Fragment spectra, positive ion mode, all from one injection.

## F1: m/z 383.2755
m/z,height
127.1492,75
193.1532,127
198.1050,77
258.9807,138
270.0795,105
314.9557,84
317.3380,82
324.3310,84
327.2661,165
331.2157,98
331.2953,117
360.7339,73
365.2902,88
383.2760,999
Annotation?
Best ion formula, uncertain: C22H39O5+. This scan alone may not settle the call. RT = 7.8 min

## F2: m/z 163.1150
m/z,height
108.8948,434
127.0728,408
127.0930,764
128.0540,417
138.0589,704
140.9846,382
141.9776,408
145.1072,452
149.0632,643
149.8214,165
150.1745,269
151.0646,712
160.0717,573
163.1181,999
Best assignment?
Mass differences fit 2 H2O to 127.0930. RT = 4.0 min

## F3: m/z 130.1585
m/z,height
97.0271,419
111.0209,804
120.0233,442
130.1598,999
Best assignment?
Best ion formula, uncertain: C8H20N+. Some main peaks are unassigned, so the spectrum may be mixed. RT = 8.1 min

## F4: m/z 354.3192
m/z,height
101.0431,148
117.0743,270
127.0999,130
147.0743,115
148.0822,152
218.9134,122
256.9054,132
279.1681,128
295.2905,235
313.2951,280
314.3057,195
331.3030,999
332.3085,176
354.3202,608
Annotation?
Not annotated. RT = 7.8 min

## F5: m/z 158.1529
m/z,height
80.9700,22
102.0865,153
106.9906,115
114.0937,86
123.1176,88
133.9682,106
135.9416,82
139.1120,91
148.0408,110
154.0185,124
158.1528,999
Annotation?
Best ion formula, uncertain: C9H20NO+. This scan alone may not settle the call. RT = 4.6 min

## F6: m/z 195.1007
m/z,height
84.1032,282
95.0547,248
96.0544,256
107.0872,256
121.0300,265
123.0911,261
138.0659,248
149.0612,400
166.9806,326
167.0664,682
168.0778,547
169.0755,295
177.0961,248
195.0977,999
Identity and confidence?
Not annotated. RT = 5.4 min

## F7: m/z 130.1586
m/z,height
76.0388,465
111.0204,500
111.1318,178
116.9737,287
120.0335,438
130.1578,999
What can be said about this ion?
Best ion formula, uncertain: C8H20N+. Some main peaks are unassigned, so the spectrum may be mixed. RT = 8.2 min

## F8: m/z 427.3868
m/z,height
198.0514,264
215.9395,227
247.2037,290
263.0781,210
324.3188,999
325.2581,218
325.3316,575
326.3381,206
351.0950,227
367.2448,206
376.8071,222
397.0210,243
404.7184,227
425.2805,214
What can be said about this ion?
Composition C25H51N2O3+; not identified further. This scan alone may not settle the call. Some main peaks are unassigned, so the spectrum may be mixed. RT = 6.6 min

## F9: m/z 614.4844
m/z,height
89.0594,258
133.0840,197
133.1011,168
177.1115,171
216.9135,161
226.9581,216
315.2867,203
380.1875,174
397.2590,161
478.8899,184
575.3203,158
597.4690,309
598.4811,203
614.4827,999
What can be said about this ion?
Unknown. RT = 7.1 min

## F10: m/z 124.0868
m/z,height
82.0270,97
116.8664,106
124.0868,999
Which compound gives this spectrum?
Best ion formula, uncertain: C6H10N3+. This scan alone may not settle the call. RT = 8.1 min

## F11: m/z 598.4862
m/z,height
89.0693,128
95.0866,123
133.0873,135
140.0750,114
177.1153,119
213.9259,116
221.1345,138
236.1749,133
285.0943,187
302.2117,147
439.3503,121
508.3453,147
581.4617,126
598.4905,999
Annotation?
Mass differences fit NH3 to 581.4617. RT = 7.8 min

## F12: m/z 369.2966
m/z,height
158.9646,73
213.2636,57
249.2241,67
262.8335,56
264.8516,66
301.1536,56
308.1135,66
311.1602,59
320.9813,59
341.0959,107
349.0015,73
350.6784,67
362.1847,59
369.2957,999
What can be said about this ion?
Best ion formula, uncertain: C20H42NaO4+. Another ion of the same compound would help confirm this. RT = 7.6 min

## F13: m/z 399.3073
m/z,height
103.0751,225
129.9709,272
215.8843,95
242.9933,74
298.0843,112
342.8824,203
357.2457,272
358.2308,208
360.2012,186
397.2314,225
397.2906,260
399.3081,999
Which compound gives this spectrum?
Best ion formula, uncertain: C21H44NaO5+. Another ion of the same compound would help confirm this. RT = 7.3 min

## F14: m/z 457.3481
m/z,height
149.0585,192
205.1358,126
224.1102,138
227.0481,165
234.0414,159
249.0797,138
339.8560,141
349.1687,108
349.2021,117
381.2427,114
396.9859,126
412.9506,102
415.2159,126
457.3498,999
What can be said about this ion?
Best ion formula, uncertain: C24H50NaO6+. Another ion of the same compound would help confirm this. RT = 7.6 min

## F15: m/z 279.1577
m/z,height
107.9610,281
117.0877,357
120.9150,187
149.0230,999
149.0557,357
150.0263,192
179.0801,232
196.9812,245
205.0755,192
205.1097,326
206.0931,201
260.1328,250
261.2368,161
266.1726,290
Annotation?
Likely formula C16H22O4 ([M+H]+, ion C16H23O4+). Some main peaks are unassigned, so the spectrum may be mixed. RT = 6.5 min

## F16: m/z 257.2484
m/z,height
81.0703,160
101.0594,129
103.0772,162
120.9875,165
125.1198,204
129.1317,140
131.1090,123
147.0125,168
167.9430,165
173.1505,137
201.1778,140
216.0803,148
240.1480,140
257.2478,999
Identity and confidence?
Best ion formula, uncertain: C16H33O2+. This scan alone may not settle the call. Some main peaks are unassigned, so the spectrum may be mixed. RT = 7.8 min

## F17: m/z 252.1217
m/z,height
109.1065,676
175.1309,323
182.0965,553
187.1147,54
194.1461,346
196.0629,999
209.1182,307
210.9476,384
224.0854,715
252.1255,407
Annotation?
Best ion formula, uncertain: C13H18NO4+. Some main peaks are unassigned, so the spectrum may be mixed. RT = 5.0 min

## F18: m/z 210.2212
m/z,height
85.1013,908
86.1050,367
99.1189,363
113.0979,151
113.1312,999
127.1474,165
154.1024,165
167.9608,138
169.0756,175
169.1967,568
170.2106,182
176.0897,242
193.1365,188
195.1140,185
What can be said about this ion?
Composition C14H28N+; not identified further. RT = 6.7 min

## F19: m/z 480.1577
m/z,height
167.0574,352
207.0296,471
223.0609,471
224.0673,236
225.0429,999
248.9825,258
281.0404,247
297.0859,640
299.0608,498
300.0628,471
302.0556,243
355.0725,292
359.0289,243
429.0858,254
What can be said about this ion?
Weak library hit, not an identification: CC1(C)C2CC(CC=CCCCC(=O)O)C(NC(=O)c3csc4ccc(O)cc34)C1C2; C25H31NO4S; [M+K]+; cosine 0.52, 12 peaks. RT = 7.3 min

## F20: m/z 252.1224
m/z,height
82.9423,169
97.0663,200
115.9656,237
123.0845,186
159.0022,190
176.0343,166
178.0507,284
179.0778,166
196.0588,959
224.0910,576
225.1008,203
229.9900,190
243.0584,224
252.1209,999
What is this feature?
Likely CCOC(=O)c1cc(C(=O)OCC)c(C)nc1C (C13H17NO4, [M+H]+). RT = 5.0 min

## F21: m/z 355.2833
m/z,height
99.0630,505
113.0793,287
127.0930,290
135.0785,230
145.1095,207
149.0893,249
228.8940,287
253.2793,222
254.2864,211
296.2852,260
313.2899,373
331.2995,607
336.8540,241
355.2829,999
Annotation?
Best ion formula, uncertain: C21H39O4+. This scan alone may not settle the call. Some main peaks are unassigned, so the spectrum may be mixed. RT = 7.3 min

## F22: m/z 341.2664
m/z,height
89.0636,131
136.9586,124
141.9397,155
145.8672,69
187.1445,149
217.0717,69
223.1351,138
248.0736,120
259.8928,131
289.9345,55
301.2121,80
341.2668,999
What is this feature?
Composition C18H38NaO4+; not identified further. Another ion of the same compound would help confirm this. RT = 6.9 min

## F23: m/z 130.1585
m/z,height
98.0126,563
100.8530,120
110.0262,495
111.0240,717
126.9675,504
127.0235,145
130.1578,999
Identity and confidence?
Best ion formula, uncertain: C8H20N+. Some main peaks are unassigned, so the spectrum may be mixed. RT = 6.9 min

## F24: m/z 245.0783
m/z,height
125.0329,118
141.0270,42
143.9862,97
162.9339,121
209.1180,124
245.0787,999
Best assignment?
Best ion formula, uncertain: C12H14NaO4+. Another ion of the same compound would help confirm this. RT = 4.9 min

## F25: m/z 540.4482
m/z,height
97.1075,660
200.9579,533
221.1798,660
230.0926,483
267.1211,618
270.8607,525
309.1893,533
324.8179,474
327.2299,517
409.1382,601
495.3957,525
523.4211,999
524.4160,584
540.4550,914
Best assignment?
Mass differences fit NH3 to 523.4211. RT = 7.5 min

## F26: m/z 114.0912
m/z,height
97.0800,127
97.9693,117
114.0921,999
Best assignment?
Composition C6H12NO+; not identified further. This scan alone may not settle the call. RT = 5.1 min

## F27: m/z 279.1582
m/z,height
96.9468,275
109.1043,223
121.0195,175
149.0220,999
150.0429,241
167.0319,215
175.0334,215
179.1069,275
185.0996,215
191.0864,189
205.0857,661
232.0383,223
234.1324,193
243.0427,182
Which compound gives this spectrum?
Likely formula C16H22O4 ([M+H]+, ion C16H23O4+). Some main peaks are unassigned, so the spectrum may be mixed. RT = 6.5 min

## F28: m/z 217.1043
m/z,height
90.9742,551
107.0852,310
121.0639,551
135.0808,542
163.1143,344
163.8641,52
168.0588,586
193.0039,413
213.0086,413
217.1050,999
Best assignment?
Not annotated. RT = 5.9 min

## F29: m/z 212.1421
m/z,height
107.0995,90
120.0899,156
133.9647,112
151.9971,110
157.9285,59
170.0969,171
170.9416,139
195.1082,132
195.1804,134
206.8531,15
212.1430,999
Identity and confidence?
Best ion formula, uncertain: C15H18N+. RT = 6.6 min

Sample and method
Acquired on: maXis
Run type: blank
Method: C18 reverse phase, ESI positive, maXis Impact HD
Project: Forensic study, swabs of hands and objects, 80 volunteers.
